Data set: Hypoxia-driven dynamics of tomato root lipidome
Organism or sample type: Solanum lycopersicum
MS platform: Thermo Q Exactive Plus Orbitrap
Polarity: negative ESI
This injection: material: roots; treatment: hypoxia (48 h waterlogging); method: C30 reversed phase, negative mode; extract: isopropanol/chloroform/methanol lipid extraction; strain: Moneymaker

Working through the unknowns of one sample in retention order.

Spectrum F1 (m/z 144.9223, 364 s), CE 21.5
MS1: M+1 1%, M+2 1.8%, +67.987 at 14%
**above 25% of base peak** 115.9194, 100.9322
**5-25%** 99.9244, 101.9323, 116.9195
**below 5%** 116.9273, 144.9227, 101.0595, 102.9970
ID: Likely inorganic or metal-containing ion.

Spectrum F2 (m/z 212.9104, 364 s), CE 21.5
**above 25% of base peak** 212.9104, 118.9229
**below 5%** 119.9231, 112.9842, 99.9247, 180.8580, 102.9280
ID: Likely inorganic or metal-containing ion.

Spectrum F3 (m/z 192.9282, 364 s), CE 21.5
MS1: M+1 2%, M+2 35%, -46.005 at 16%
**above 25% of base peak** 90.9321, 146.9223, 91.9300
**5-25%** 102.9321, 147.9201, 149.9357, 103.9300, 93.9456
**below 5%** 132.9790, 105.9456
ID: Likely inorganic or metal-containing ion.

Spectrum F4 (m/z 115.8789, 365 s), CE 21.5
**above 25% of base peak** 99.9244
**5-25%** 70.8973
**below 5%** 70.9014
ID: Likely inorganic or metal-containing ion. This scan alone may not settle the call. The spectrum may be mixed.

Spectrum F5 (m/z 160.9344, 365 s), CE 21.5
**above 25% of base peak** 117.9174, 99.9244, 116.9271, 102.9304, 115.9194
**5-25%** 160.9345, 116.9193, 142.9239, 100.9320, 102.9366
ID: Likely inorganic or metal-containing ion. The spectrum may be mixed.

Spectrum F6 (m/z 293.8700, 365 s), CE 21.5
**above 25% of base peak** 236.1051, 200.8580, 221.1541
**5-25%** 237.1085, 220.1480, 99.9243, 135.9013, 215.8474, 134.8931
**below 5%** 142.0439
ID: Likely inorganic or metal-containing ion. The spectrum may be mixed.

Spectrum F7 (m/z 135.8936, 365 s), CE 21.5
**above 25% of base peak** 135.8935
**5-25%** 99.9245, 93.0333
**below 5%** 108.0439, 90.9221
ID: Likely inorganic or metal-containing ion. This scan alone may not settle the call.

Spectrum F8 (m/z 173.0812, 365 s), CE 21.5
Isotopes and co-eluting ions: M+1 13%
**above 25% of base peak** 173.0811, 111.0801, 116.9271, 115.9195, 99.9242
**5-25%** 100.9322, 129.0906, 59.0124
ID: Likely inorganic or metal-containing ion.

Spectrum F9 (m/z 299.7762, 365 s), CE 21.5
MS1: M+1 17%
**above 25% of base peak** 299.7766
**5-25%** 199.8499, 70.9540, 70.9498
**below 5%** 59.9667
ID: Likely inorganic or metal-containing ion.

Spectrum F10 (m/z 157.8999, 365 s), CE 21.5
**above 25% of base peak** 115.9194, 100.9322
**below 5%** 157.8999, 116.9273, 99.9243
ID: Likely inorganic or metal-containing ion.

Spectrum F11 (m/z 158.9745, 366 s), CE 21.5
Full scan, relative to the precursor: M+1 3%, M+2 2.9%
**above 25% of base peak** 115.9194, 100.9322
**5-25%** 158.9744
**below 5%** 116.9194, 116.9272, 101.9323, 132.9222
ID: Likely inorganic or metal-containing ion.

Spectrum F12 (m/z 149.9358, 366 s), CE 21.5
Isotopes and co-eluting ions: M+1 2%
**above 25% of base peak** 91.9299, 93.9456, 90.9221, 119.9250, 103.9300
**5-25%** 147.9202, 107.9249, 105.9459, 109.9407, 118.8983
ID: Likely inorganic or metal-containing ion.

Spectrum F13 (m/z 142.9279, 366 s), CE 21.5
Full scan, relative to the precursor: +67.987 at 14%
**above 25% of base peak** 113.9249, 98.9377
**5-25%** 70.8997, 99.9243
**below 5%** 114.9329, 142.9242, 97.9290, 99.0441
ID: Likely inorganic or metal-containing ion.

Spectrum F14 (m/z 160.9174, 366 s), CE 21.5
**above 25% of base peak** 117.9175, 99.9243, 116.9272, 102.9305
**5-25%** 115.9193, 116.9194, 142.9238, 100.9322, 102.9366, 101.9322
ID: Likely inorganic or metal-containing ion. The spectrum may be mixed.

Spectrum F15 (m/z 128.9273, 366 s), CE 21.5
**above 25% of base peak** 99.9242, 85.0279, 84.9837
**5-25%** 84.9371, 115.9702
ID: Likely inorganic or metal-containing ion. The spectrum may be mixed.
